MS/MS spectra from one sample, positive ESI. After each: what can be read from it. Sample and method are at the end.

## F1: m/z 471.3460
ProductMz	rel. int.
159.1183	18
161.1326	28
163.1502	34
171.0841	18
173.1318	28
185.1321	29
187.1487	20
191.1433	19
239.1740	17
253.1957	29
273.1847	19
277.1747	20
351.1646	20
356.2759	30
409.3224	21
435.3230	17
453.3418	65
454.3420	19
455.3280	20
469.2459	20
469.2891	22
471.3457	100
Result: Ion formula C30H47O4+; adduct and structure open. Elutes at 5.9 min.

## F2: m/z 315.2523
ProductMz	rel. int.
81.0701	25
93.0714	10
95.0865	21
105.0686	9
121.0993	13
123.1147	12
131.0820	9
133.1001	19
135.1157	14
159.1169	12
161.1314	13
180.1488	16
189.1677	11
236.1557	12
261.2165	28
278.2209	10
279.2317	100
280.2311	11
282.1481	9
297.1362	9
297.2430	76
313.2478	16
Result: Ion formula C18H35O4+; adduct and structure open. A better scan would help confirm this. Elutes at 6.1 min.

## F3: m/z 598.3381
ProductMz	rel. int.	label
146.0577	8
159.1172	3
162.0547	76	C9H8NO2+
163.0590	15
190.0492	29	C10H8NO3+
191.0525	5
208.0601	100	C10H10NO4+
209.0690	9
229.1653	4
306.1641	4
326.2255	4
373.2631	7
421.3515	3
457.2610	5
460.2271	4
565.2965	4
580.3445	7
595.0180	4
595.3172	4
596.3014	4
596.3449	5
598.3425	12	precursor
Result: Best ion formula, uncertain: C34H48NO8+. A better scan would help confirm this. Confidence 0.72. Elutes at 5.9 min.

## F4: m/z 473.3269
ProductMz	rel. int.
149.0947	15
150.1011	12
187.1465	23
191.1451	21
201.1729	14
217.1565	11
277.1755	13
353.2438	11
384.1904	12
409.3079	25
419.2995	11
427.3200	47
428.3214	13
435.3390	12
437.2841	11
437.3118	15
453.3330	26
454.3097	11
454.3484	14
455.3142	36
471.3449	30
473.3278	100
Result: Mass differences fit CH2O2 to 427.3200. No formula scored well. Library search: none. Elutes at 5.9 min.

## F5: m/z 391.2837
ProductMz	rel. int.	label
145.1006	20	C11H13+
147.1163	5	C11H15+
149.1320	7	C11H17+
159.1151	4
163.1492	4
185.1312	5	C14H17+
199.1479	10	C15H19+
201.1635	9	C15H21+
213.1646	6
215.1785	8	C16H23+
241.1948	4
245.1539	6
309.2566	60	C23H33+ (loss of CH6O4)
310.2607	17
337.2506	21	C24H33O+ (loss of 3 H2O)
338.2513	5
355.2623	77	C24H35O2+ (loss of 2 H2O)
356.2649	15
357.2673	4
373.2744	100
374.2751	26
391.2841	52	precursor
Result: [M+H]+ of C24H38O4; best candidate, uncertain: 12-Ketolithocholic acid, CC(CCC(=O)O)C1CCC2C3CCC4CC(O)CCC4(C)C3CC(=O)C12C. Confidence 0.51. Elutes at 6.2 min.
Candidates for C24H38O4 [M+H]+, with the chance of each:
  12-Ketolithocholic acid, CC(CCC(=O)O)C1CCC2C3CCC4CC(O)CCC4(C)C3CC(=O)C12C 0.51
  CC(CCC(=O)O)C1CCC2C3CCC4CCCCC4(C)C3C(=O)C(O)C12C 0.07
  3beta-Hydroxy-11-oxo-5beta-cholan-24-oic Acid, CC(CCC(=O)O)C1CCC2C3CCC4CC(O)CCC4(C)C3C(=O)CC12C 0.04
  3a,7k-chenodeoxy-cholic-acid, CC(CCC(=O)O)C1CCC2C3C(=O)CC4CC(O)CCC4(C)C3CCC12C 0.04
  7beta-Hydroxy-12-oxo-5beta-cholan-24-oic Acid, CC(CCC(=O)O)C1CCC2C3C(O)CC4CCCCC4(C)C3CC(=O)C12C 0.04
  something else 0.30

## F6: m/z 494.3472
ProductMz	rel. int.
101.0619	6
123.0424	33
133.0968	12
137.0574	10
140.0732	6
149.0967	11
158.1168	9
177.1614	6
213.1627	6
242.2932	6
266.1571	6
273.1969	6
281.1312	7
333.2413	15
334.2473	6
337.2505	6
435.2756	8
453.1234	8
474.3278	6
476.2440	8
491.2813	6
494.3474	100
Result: Best ion formula, uncertain: C28H48NO6+. A better scan would help confirm this. Elutes at 6.0 min.

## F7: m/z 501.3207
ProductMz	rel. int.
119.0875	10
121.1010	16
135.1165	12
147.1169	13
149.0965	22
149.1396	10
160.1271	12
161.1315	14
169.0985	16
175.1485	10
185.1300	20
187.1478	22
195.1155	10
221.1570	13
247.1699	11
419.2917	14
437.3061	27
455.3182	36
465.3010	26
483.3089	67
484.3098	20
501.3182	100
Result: Ion formula C30H45O6+; adduct and structure open. Elutes at 6.1 min.

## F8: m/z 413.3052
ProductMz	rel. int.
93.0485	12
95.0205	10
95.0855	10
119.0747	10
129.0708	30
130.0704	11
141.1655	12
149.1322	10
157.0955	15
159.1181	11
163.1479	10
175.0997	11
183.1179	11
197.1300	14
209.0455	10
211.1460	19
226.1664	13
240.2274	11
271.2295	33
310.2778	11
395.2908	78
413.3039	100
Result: Ion formula C27H41O3+; adduct and structure open. A better scan would help confirm this. Elutes at 6.0 min.

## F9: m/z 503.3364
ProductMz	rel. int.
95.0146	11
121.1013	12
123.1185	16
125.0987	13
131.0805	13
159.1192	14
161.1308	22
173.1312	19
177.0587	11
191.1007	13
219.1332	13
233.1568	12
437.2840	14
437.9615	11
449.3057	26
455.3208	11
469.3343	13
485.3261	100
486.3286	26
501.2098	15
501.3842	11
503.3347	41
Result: Ion formula C30H47O6+; adduct and structure open. Some main peaks are unassigned, so the spectrum may be mixed. Elutes at 5.9 min.

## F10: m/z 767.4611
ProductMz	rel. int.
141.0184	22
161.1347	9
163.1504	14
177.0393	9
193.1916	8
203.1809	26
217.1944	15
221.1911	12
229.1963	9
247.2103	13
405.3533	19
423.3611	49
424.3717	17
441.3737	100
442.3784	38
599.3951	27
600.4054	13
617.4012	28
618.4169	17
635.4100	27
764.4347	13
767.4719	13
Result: Fragments with one fitting formula: 141.0184 C6H5O4+. No formula scored well. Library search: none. Elutes at 6.0 min.

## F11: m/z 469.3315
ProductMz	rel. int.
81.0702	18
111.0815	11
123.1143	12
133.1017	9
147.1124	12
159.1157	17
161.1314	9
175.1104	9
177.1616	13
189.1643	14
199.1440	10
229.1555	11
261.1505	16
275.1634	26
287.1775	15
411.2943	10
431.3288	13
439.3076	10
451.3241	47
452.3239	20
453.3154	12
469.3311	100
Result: Best ion formula, uncertain: C30H45O4+. Elutes at 6.1 min.

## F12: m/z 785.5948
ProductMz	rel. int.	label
121.1013	3
135.1202	6
161.1302	5
177.1316	3
181.1213	4
195.1403	5
215.1800	13
247.1712	4
261.1817	4
263.1978	4
276.1387	4
337.2370	4	C20H33O4+
339.2658	13
357.2778	100	C24H37O2+
358.2811	27
359.2143	4
359.2932	3
375.2883	30	C24H39O3+
376.2946	8
377.2931	3
393.3074	4
Result: Best ion formula, uncertain: C48H81O8+. A better scan would help confirm this. Confidence 0.87. Elutes at 6.1 min.

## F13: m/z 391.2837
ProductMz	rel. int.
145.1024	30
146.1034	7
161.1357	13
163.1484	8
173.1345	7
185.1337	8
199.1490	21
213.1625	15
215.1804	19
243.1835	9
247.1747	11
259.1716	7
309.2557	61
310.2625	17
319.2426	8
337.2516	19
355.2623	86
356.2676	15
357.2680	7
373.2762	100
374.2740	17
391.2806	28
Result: Ion formula C24H39O4+; adduct and structure open. A better scan would help confirm this. Elutes at 6.2 min.

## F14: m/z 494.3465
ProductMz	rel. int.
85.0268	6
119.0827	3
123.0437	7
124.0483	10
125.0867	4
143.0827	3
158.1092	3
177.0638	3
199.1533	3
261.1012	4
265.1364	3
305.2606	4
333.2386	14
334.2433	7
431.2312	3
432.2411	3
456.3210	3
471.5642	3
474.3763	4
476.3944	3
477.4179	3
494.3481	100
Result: Best ion formula, uncertain: C28H48NO6+. A better scan would help confirm this. Elutes at 6.1 min.

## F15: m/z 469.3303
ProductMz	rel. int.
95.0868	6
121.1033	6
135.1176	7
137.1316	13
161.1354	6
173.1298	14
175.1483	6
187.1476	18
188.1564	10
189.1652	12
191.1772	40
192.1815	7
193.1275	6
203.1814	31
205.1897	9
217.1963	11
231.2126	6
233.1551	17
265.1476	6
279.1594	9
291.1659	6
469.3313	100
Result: Best ion formula, uncertain: C30H45O4+. Elutes at 6.2 min.

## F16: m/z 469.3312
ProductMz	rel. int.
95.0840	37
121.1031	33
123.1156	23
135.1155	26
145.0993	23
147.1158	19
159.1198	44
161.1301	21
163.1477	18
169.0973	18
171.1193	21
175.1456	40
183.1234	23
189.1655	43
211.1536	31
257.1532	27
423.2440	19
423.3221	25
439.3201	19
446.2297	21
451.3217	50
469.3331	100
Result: Mass differences fit CH2O to 439.3201. Fragments with one fitting formula: 169.0973 C8H13N2O2+, 163.1477 C12H19+. No formula scored well. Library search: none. Elutes at 6.1 min.

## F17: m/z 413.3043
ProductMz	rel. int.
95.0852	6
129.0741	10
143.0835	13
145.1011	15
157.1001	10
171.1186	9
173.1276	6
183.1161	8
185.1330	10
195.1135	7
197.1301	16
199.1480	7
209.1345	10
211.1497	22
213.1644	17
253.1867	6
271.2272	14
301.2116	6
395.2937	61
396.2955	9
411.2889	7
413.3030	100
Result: Ion formula C27H41O3+; adduct and structure open. Elutes at 6.0 min.

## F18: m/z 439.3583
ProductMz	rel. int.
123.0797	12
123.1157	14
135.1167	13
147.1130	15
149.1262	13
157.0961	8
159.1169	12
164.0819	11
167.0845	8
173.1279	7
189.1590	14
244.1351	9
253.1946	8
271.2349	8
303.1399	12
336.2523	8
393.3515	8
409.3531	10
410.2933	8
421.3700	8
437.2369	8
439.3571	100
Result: Best ion formula, uncertain: C30H47O2+. A better scan would help confirm this. Elutes at 6.0 min.

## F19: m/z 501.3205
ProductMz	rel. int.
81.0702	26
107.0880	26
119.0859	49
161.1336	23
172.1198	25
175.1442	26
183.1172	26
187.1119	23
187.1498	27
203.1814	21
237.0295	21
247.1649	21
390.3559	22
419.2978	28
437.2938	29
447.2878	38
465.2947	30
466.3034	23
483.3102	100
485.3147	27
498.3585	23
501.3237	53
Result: Mass differences fit H2O to 483.3102, 3 H2O to 447.2878. Fragments with one fitting formula: 81.0702 C6H9+. No formula scored well. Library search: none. Elutes at 6.2 min.

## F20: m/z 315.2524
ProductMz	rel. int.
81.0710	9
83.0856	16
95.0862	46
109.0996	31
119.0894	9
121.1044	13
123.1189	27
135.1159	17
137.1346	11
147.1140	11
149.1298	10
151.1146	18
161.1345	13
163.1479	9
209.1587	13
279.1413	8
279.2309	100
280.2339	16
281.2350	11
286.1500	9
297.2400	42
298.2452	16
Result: Ion formula C18H35O4+; adduct and structure open. A better scan would help confirm this. Elutes at 6.1 min.

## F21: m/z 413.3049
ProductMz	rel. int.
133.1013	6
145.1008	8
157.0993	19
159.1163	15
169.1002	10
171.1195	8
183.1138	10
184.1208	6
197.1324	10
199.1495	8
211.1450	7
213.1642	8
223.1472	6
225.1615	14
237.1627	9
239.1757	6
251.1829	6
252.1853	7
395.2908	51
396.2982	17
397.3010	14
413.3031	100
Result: Ion formula C27H41O3+; adduct and structure open. Elutes at 6.0 min.

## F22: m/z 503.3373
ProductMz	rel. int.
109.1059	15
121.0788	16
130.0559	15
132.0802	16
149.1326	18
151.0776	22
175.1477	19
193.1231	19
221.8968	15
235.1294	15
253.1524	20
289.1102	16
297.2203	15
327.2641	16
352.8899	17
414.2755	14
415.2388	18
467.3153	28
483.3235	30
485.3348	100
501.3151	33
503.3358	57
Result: Ion formula C30H47O6+; adduct and structure open. A better scan would help confirm this. Some main peaks are unassigned, so the spectrum may be mixed. Elutes at 5.9 min.

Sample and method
Source: Mus musculus
Instrument: maXis
Dataset: CalTech murine model autism study
